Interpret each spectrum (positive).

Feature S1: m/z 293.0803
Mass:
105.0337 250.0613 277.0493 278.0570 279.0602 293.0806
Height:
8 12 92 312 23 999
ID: [M+H]+ of C18H12O4; best candidate, uncertain: karanjin, COc1c(-c2ccccc2)oc2c(ccc3occc32)c1=O. Likely class: Flavonoids. (p = 0.53). Eluted at 10.3 min.
Peak assignments: 293.0806 precursor; 278.0570 C17H10O4+•; 277.0493 C17H9O4+
Ranked candidates for C18H12O4 [M+H]+: karanjin, COc1c(-c2ccccc2)oc2c(ccc3occc32)c1=O (0.53); 7-methoxy-8-phenylfuro[3,2-h]chromen-6-one, COc1c(-c2ccccc2)oc2c(ccc3ccoc32)c1=O (0.13); Ponganone XI, COc1c(-c2ccccc2)oc2cc3occc3cc2c1=O (0.09); CCc1c(C2=C=CC=C2)oc2c(cc(O)c3occc32)c1=O (in silico) (0.04); not listed (0.21)

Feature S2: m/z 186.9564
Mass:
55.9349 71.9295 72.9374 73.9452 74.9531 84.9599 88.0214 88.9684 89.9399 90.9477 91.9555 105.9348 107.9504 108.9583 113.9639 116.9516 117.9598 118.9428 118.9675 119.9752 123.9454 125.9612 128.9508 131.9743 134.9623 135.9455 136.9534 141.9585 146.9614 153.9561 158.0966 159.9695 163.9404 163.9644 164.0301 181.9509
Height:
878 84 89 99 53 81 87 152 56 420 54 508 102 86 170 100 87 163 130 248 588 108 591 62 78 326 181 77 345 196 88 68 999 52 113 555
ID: Likely inorganic or metal-containing ion. (p = 0.80). Eluted at 10.2 min.

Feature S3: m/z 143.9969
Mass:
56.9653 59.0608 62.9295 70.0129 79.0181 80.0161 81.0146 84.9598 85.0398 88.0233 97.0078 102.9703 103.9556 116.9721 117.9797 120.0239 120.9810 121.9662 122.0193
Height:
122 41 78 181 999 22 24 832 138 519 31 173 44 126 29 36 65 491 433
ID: By mass alone: 79.0181 C5H3O+. Eluted at 10.2 min.

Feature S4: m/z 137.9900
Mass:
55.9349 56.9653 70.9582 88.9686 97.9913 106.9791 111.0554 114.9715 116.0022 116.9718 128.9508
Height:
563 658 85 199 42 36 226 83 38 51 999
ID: Likely inorganic or metal-containing ion. (p = 0.80). Eluted at 10.3 min.

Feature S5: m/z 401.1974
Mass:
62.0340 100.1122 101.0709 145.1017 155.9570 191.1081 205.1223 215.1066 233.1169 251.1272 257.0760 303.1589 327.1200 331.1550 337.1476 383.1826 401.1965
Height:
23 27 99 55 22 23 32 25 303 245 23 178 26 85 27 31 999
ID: By mass alone: 145.1017 C11H13+, 101.0709 C4H9N2O+, 100.1122 C6H14N+. Eluted at 10.2 min.

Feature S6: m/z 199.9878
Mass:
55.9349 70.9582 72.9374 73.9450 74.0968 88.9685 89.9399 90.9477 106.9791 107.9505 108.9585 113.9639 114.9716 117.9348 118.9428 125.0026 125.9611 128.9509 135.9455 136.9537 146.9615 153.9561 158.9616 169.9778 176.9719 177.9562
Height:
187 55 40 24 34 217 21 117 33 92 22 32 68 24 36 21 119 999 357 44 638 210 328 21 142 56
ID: Likely inorganic or metal-containing ion. (p = 0.80). Eluted at 10.4 min.

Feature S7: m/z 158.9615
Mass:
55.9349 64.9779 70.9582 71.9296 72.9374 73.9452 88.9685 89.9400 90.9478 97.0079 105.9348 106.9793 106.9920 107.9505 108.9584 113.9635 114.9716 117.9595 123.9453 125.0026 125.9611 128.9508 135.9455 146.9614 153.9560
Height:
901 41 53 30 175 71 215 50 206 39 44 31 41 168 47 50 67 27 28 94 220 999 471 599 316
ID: Likely inorganic or metal-containing ion. (p = 0.80). Eluted at 10.3 min.

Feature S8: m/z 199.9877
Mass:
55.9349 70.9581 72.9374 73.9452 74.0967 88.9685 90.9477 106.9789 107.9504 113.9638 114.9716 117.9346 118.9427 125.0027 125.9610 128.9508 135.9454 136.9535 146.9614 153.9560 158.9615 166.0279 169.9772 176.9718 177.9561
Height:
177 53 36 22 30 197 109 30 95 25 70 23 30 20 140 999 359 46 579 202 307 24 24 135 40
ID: Likely inorganic or metal-containing ion. (p = 0.80). Eluted at 10.2 min.

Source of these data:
Mass spectrometer: Q-Exactive plus
Dose: concentration level 1
Run type: standard
Method: MS1 resolution 17K, TOP8
Material: NIH standard mixture
Data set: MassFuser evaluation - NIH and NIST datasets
